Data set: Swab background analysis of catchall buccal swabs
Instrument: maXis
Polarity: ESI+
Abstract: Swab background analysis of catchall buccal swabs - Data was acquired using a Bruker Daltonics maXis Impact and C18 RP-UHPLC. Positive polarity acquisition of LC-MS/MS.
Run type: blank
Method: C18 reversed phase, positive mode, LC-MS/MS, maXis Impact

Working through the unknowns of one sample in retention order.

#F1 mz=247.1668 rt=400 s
1. (87.0452,137)
2. (103.0639,111)
3. (107.0612,248) <C6H7N2+>
4. (113.9754,71)
5. (121.9642,67)
6. (124.0867,1000) <C6H10N3+>
7. (125.0900,163)
8. (130.0880,82)
9. (131.0030,78)
10. (137.0609,67)
11. (140.9968,74)
12. (145.0698,71)
13. (148.0869,231) <C8H10N3+ (loss of C4H9N3)>
14. (162.0382,71)
15. (163.0749,70)
16. (164.9234,79)
17. (165.1163,73)
18. (178.9167,67)
19. (186.1160,78)
20. (189.1131,102) <C10H13N4+ (loss of C2H6N2)>
21. (202.0997,70)
22. (230.1621,65)
Call: Tentative composition C12H19N6+. This scan alone may not settle the call. Estimated probability 0.83.

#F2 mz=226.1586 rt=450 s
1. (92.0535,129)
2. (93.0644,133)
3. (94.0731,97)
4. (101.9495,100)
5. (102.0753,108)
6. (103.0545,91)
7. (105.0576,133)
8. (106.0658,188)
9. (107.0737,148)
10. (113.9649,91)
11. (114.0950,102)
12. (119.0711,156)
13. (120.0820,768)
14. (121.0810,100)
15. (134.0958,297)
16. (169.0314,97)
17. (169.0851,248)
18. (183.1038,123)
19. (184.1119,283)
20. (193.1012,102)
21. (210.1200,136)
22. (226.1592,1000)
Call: Tentative composition C16H20N+.

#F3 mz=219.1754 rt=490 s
1. (77.0391,138) <C6H5+>
2. (91.0622,141)
3. (101.0633,130)
4. (105.0697,134) <C8H9+>
5. (108.0559,126)
6. (112.0751,103)
7. (117.0686,138) <C9H9+>
8. (121.0634,107) <C8H9O+ (loss of C7H14)>
9. (123.0777,99)
10. (124.0856,130)
11. (133.0683,115)
12. (134.0644,130)
13. (136.1058,126)
14. (161.0954,1000) <C11H13O+ (loss of C4H10)>
15. (162.1025,180)
16. (175.1128,115) <C12H15O+ (loss of C3H8)>
17. (177.0769,164)
18. (177.1275,708) <C12H17O+ (loss of C3H6)>
19. (178.1309,101)
20. (179.1187,113)
21. (179.2305,130)
22. (217.0951,124)
Call: Tentative composition C15H23O+. Estimated probability 0.59.

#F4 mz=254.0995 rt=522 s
1. (86.0611,101) <C4H8NO+>
2. (87.0211,98)
3. (87.0446,912) <C4H7O2+>
4. (88.0500,133)
5. (101.0650,96)
6. (106.0704,123)
7. (112.0763,145) <C6H10NO+>
8. (118.0652,87) <C8H8N+>
9. (120.0821,156) <C8H10N+>
10. (121.0871,87) <C5H13O3+>
11. (135.1006,82) <C6H15O3+>
12. (169.0281,91)
13. (172.0961,1000)
14. (173.1000,198)
15. (174.0065,102)
16. (174.1061,142)
17. (184.2042,90)
18. (186.1494,107)
19. (196.1064,98)
20. (209.0858,108)
21. (209.1980,81)
22. (236.1355,102)
Call: Tentative composition C10H17NNaO5+. Estimated probability 0.58.
Ranked candidates for C10H17NO5 [M+Na]+: 38% 2-[acetyl(2-acetyloxyethyl)amino]ethyl acetate, CC(=O)OCCN(CCOC(C)=O)C(C)=O; 62% not listed

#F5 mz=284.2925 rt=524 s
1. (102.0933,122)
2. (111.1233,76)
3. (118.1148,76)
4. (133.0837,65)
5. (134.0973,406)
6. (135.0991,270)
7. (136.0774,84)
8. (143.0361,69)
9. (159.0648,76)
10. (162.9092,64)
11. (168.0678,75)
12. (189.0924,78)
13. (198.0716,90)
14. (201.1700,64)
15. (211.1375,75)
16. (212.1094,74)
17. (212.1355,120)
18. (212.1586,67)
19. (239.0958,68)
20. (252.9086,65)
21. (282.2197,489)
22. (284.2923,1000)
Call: Tentative composition C18H38NO+. This scan alone may not settle the call.

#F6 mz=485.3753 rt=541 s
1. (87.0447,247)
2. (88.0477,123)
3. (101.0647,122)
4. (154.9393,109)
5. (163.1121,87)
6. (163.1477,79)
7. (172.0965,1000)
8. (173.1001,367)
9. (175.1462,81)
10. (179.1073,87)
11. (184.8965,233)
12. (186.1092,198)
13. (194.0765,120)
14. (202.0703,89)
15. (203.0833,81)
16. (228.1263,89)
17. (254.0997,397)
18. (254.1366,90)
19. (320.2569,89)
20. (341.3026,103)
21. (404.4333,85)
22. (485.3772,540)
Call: By mass alone: 87.0447 C4H7O2+. Ranked ion formulas (unconfirmed): C27H53N2O3S+ (77% of fragment height). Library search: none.

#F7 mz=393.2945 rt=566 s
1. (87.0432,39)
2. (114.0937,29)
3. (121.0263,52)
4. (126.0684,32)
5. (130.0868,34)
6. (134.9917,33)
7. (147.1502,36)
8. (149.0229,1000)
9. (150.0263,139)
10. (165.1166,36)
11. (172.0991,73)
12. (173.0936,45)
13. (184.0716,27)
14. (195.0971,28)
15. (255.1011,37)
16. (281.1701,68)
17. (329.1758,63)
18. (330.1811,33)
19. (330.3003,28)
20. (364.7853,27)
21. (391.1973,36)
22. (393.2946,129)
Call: Tentative composition C24H39O4+. The selected precursor is its M+2 isotope peak. Estimated probability 0.52.

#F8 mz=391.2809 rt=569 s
1. (93.0321,55) <C6H5O+>
2. (101.0627,47)
3. (121.0364,58)
4. (122.0337,55)
5. (124.0839,50)
6. (130.1525,58)
7. (147.0922,49)
8. (148.0873,48)
9. (149.0222,1000) <C8H5O3+>
10. (150.0273,59)
11. (158.0756,73)
12. (165.0117,44)
13. (167.0355,110) <C8H7O4+>
14. (172.0981,140)
15. (223.0883,49)
16. (227.2021,48) <C14H27O2+>
17. (254.0948,69)
18. (307.1382,49)
19. (327.1566,77)
20. (347.1806,48)
21. (349.2077,49)
22. (389.2461,89)
Call: Ion C24H39O4+, likely [M+H]+ of C24H38O4; structure open. Likely class: Benzene and substituted derivatives. Estimated probability 0.78.
